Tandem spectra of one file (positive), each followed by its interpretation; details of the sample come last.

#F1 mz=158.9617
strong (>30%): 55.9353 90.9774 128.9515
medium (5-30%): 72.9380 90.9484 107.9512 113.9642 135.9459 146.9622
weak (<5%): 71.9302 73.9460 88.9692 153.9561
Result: Likely inorganic or metal-containing ion. RT = 14 s

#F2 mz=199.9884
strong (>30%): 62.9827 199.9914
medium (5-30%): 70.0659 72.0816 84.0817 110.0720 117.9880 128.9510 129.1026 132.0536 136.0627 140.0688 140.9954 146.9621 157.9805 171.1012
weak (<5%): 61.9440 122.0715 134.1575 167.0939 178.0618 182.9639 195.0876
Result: Likely inorganic or metal-containing ion. This scan alone may not settle the call. RT = 14 s

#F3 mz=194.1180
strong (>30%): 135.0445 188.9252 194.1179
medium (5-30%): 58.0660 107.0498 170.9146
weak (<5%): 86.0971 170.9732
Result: Losses from the precursor: C3H9N to 135.0445. Assigned ions: 135.0445 C8H7O2+, 107.0498 C7H7O+, 58.0660 C3H8N+. Tentatively (4-carboxyphenyl)methyl-trimethylazanium, C[N+](C)(C)Cc1ccc(C(=O)O)cc1 or a related isomer (C11H16NO2, [M]+). Class: Benzene and substituted derivatives. RT = 29 s.
Candidates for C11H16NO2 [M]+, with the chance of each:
  (4-carboxyphenyl)methyl-trimethylazanium, C[N+](C)(C)Cc1ccc(C(=O)O)cc1, p=46%
  (3-carboxyphenyl)methyl-trimethylazanium, C[N+](C)(C)Cc1cccc(C(=O)O)c1, p=3%
  none of these, p=51%

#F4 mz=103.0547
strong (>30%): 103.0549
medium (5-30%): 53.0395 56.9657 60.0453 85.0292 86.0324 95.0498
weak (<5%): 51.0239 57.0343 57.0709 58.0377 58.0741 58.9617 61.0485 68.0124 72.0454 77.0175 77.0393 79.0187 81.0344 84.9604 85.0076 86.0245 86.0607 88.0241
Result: Composition C8H7+; not identified further. This scan alone may not settle the call. RT = 35 s

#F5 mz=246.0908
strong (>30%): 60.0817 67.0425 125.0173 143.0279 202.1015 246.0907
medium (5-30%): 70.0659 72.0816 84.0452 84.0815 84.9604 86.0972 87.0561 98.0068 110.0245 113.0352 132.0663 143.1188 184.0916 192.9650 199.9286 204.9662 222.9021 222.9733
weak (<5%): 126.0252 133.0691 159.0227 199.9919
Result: Losses from the precursor: CO2 to 202.1015. Candidate ion formulas, none certain: C9H16N3O3S+, score 0.77. The first would be C9H15N3O3S as [M+H]+. Assuming C9H16N3O3S+: fragment formulas: 202.1015 C8H16N3OS+, 143.0279 C5H7N2OS+, 125.0173 C5H5N2S+, 86.0972 C5H12N+, 84.0815 C5H10N+, 60.0817 C3H10N+. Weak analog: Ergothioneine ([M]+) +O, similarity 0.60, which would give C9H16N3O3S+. RT = 36 s

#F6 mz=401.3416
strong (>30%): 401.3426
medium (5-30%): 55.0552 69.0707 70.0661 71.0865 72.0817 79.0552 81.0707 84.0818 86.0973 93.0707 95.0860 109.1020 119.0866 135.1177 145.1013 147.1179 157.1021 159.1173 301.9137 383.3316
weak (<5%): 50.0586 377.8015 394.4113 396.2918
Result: Small ions: 157.1021 C12H13+, 135.1177 C10H15+, 109.1020 C8H13+, 95.0860 C7H11+, 84.0818 C5H10N+, 81.0707 C6H9+, 70.0661 C4H8N+, 69.0707 C5H9+. Possible markers: 84.0818 (lysine or pipecolate immonium), 70.0661 (proline immonium). RT = 39 s

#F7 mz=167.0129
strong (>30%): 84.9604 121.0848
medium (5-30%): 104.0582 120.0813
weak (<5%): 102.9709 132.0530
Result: Likely inorganic or metal-containing ion. This scan alone may not settle the call. RT = 39 s

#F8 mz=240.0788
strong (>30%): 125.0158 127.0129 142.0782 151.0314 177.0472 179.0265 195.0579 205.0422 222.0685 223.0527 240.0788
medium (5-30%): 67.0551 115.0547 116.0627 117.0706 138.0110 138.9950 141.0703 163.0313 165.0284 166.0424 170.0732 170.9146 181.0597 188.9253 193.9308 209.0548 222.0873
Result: Losses from the precursor: NH3 to 223.0527, H2O to 222.0685, H2O + NH3 to 205.0422, CH3NO to 195.0579. Fragment formulas: 177.0472 C11H10Cl+, 125.0158 C7H6Cl+. [M+H]+ of C12H14ClNO2, probably Hydroxynorketamine, NC1(c2ccccc2Cl)CCCC(O)C1=O. RT = 41 s.
Candidates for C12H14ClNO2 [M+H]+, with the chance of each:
  Hydroxynorketamine, NC1(c2ccccc2Cl)CCCC(O)C1=O, p=71%
  2-amino-2-(2-chlorophenyl)-5-hydroxycyclohexan-1-one, NC1(c2ccccc2Cl)CCC(O)CC1=O, p=5%
  none of these, p=24%

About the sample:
Organism or sample type: Mus musculus
Mass spectrometer: Q Exactive Plus
This injection: extract: methanol-water then dichloromethane-methanol; treatment: uninfected control; method: C8 reverse phase, positive polarity, ddMS2, Q Exactive Plus; latitude and longitude as deposited: 35.19 N, 97.44 W; material: lung tissue; health: healthy
Data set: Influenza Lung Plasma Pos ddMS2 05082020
